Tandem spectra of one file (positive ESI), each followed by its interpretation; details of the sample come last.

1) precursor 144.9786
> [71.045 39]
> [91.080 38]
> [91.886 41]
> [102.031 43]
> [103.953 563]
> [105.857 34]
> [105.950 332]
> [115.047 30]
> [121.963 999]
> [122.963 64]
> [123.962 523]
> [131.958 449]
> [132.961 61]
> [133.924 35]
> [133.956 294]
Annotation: Likely inorganic or metal-containing ion. (p = 0.80). Eluted at 10.8 min.

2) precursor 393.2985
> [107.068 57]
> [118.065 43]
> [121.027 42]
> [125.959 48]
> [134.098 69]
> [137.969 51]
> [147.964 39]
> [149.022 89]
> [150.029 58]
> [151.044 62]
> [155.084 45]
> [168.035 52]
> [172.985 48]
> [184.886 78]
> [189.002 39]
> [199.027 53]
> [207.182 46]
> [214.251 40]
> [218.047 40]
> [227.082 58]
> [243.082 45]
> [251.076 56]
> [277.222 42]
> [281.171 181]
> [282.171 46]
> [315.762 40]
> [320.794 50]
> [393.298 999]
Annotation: Ion formula probably C22H42NaO4+. The call may need more than this one scan. Eluted at 11.2 min.

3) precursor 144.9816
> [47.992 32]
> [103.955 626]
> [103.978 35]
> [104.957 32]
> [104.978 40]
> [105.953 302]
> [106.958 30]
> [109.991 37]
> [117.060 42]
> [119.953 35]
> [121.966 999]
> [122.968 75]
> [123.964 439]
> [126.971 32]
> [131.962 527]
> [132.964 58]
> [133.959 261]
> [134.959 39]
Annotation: Likely inorganic or metal-containing ion. (p = 0.80). Eluted at 11.3 min.

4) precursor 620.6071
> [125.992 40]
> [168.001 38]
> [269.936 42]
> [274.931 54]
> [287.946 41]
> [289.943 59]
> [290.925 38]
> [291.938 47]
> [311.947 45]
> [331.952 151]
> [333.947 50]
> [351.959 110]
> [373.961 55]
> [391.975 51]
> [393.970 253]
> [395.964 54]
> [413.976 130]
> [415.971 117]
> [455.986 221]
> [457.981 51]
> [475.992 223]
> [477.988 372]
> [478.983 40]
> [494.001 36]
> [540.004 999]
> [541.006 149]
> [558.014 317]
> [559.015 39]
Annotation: Likely inorganic or metal-containing ion. (p = 0.80). Eluted at 13.3 min.

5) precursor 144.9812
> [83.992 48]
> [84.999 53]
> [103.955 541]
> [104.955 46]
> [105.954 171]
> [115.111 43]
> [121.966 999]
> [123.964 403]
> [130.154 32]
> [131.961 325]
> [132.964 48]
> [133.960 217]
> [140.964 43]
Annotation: Likely inorganic or metal-containing ion. (p = 0.80). Eluted at 14.3 min.

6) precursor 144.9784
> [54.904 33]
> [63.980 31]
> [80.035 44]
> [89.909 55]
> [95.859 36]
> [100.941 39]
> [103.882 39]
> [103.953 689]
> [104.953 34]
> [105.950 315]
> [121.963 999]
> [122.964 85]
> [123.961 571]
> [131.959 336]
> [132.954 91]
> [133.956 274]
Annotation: Likely inorganic or metal-containing ion. (p = 0.80). Eluted at 14.8 min.

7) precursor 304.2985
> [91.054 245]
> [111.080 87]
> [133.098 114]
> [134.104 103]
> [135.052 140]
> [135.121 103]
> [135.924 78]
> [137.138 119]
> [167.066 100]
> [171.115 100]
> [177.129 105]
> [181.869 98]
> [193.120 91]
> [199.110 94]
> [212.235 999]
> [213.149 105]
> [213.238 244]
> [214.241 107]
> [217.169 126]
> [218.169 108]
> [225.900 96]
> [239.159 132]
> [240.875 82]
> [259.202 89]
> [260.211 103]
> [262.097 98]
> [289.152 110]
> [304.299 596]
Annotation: Composition C21H38N+; not identified further. Much of the strong signal is not assigned to this ion. Eluted at 18.3 min.

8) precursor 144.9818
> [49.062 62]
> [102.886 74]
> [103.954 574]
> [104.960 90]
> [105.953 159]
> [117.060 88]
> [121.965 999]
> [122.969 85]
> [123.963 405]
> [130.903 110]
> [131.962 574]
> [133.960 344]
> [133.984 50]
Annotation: Likely inorganic or metal-containing ion. (p = 0.80). Eluted at 18.3 min.

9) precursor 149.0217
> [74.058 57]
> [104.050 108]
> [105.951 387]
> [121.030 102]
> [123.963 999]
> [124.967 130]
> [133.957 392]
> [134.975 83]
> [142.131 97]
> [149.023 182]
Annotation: Likely inorganic or metal-containing ion. (p = 0.80). Eluted at 18.5 min.

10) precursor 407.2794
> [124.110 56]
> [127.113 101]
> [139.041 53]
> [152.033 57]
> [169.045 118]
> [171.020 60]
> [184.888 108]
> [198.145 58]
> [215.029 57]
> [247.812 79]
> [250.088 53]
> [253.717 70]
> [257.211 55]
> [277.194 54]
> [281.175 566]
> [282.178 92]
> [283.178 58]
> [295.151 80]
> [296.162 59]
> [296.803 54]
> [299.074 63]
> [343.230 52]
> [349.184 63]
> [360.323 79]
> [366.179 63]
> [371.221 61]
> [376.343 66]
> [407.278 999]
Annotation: Ion formula probably C24H39O5+. Eluted at 18.7 min.

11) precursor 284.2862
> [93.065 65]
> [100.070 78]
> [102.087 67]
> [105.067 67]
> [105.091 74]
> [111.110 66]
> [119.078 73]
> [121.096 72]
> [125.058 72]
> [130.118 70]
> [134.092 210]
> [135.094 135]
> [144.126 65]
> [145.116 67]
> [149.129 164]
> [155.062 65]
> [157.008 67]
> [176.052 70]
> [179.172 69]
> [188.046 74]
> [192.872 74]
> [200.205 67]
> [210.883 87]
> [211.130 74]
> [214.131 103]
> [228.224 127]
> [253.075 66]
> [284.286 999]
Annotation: Mass differences fit C4H8 to 228.224. Eluted at 18.8 min.

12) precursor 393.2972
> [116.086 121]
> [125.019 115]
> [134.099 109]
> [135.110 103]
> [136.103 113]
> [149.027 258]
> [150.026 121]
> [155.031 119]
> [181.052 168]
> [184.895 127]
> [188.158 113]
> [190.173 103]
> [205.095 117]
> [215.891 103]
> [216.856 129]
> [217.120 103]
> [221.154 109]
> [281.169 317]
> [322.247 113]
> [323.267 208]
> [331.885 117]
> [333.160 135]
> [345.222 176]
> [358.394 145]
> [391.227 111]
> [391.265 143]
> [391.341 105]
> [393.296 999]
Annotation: Ion formula probably C22H42NaO4+. The call may need more than this one scan. Much of the strong signal is not assigned to this ion. Eluted at 18.9 min.

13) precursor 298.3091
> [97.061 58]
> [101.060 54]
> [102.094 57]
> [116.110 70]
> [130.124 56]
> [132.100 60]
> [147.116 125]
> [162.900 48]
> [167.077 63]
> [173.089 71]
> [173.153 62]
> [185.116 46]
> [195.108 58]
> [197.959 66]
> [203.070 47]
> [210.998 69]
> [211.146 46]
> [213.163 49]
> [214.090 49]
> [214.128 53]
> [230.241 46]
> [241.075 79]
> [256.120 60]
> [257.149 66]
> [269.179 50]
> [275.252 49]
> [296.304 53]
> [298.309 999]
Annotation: Ion formula probably C19H40NO+. Eluted at 18.9 min.

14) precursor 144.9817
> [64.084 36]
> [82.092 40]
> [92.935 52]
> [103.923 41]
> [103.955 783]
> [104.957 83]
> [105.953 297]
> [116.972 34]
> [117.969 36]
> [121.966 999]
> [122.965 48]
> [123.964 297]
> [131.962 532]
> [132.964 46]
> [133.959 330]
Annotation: Likely inorganic or metal-containing ion. (p = 0.80). Eluted at 19.3 min.

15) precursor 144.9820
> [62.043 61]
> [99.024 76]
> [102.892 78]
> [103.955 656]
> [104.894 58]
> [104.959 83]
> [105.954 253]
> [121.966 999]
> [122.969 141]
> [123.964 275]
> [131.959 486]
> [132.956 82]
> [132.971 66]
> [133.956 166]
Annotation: Likely inorganic or metal-containing ion. (p = 0.80). Eluted at 19.8 min.

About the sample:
Acquired on: maXis
Run type: blank
Method: aqueous extract, maXis
Dataset: Human dataset
Keywords: Human, Gastrointestinal tract
Accession: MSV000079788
